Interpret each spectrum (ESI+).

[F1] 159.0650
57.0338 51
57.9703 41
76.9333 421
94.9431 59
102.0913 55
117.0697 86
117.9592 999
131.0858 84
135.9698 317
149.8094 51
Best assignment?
Likely inorganic or metal-containing ion. RT = 327 s

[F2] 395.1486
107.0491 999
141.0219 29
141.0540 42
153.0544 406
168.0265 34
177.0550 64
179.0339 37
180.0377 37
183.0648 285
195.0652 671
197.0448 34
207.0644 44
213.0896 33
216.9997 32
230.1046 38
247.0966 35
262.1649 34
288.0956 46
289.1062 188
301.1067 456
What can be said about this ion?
[M+H]+ of C23H22O6; best candidate, uncertain: COc1cc(O)c(Cc2ccccc2O)c(O)c1C(=O)CCc1ccc(O)cc1. Likely class: Diarylheptanoids. RT = 335 s.
Ranked candidates for C23H22O6 [M+H]+: COc1cc(O)c(Cc2ccccc2O)c(O)c1C(=O)CCc1ccc(O)cc1 59%; none of these 41%
Fragment ions: 107.0491 = C7H7O+; 141.0540 = C7H9O3+; 153.0544 = C8H9O3+; 177.0550 = C10H9O3+; 183.0648 = C9H11O4+; 195.0652 = C10H11O4+; 207.0644 = C11H11O4+; 289.1062 = C16H17O5+; 301.1067 = C17H17O5+ (loss of C6H6O)

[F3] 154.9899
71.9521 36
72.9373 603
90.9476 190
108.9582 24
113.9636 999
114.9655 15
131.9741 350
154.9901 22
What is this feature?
Likely inorganic or metal-containing ion. RT = 325 s

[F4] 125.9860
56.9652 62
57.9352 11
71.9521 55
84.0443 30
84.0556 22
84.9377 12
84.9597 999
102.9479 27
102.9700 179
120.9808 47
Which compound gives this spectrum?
Probably not a sample metabolite as such: calcium adduct ion, CaC3H4NO2+. RT = 325 s

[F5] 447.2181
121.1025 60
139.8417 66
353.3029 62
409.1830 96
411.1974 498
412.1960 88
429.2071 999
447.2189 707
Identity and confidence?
Mass differences fit H2O to 429.2071, 2 H2O to 411.1974. RT = 308 s

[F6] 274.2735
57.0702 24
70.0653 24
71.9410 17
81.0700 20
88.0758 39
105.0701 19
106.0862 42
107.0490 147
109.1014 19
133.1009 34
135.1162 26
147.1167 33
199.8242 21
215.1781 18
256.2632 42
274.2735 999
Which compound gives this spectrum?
Ion formula C16H36NO2+; adduct and structure open. RT = 314 s

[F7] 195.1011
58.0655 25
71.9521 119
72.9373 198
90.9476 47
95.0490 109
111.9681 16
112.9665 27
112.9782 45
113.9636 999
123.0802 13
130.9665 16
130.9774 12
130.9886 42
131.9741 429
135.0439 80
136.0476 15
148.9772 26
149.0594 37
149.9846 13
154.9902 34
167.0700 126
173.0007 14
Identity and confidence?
Likely formula C11H14O3 ([M+H]+, ion C11H15O3+). Much of the strong signal is not assigned to this ion. RT = 332 s

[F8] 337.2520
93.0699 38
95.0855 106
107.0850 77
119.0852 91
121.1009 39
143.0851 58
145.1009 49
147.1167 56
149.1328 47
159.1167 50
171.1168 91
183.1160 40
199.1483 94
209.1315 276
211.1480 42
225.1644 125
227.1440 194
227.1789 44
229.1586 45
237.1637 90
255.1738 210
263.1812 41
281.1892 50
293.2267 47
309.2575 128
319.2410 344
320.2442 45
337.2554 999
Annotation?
Mass differences fit H2O to 319.2410, CO to 309.2575, C4H8 to 281.1892. Small ions: 171.1168 C13H15+, 159.1167 C12H15+, 149.1328 C11H17+, 147.1167 C11H15+, 145.1009 C11H13+, 143.0851 C11H11+, 121.1009 C9H13+, 119.0852 C9H11+, 107.0850 C8H11+, 95.0855 C7H11+, 93.0699 C7H9+. RT = 324 s

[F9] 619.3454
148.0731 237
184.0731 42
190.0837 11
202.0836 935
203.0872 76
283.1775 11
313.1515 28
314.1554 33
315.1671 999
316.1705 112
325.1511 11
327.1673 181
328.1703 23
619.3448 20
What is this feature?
Likely Stercobilinogen, CCC1C(=O)NC(Cc2[nH]c(Cc3[nH]c(CC4NC(=O)C(C)C4CC)c(C)c3CCC(=O)O)c(CCC(=O)O)c2C)C1C (C33H48N4O6, [M+Na]+). RT = 308 s.
Ranked candidates for C33H48N4O6 [M+Na]+: Stercobilinogen, CCC1C(=O)NC(Cc2[nH]c(Cc3[nH]c(CC4NC(=O)C(C)C4CC)c(C)c3CCC(=O)O)c(CCC(=O)O)c2C)C1C 77%; none of these 23%
Fragment ions: 148.0731 = C7H11NNaO+; 184.0731 = C10H11NNaO+; 202.0836 = C10H13NNaO2+; 327.1673 = C17H24N2NaO3+; 619.3448 = precursor

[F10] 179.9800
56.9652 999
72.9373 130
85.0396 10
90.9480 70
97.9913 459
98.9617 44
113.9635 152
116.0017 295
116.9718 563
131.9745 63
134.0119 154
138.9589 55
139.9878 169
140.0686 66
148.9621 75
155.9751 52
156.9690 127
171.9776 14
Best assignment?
Likely inorganic or metal-containing ion. RT = 329 s

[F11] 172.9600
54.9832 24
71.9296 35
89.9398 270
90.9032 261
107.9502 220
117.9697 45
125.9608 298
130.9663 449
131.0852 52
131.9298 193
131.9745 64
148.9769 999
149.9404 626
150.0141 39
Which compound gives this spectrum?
Likely inorganic or metal-containing ion. RT = 331 s

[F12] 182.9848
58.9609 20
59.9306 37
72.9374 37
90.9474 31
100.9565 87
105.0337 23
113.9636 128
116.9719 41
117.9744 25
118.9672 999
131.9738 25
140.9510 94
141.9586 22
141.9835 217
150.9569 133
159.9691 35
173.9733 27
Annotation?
Likely inorganic or metal-containing ion. RT = 330 s

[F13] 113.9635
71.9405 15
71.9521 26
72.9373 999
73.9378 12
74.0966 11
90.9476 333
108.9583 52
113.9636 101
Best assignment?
Likely inorganic or metal-containing ion. RT = 314 s

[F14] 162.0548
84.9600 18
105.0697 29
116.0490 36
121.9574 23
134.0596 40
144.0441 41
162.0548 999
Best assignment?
Likely formula C9H7NO2 ([M+H]+, ion C9H8NO2+). RT = 336 s.
Fragment ions: 116.0490 = C8H6N+ (loss of CH2O2); 134.0596 = C8H8NO+ (loss of CO); 144.0441 = C9H6NO+ (loss of H2O); 162.0548 = precursor

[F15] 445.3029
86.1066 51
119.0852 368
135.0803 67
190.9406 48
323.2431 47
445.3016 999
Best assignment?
Best ion formula, uncertain: C24H42N2NaO4+. RT = 336 s.
Fragment ions: 119.0852 = C9H11+; 135.0803 = C9H11O+; 445.3016 = precursor

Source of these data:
Organism: Rattus norvegicus
Mass spectrometer: Q Exactive
Study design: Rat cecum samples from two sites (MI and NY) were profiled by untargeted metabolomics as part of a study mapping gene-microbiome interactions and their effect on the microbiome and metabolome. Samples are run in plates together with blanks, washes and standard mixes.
Material: cecum
Method: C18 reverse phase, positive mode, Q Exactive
Setting: site MI
Extract: 50% MeOH
Study: CMI - SEED - Cecum Metabolomics
Accession: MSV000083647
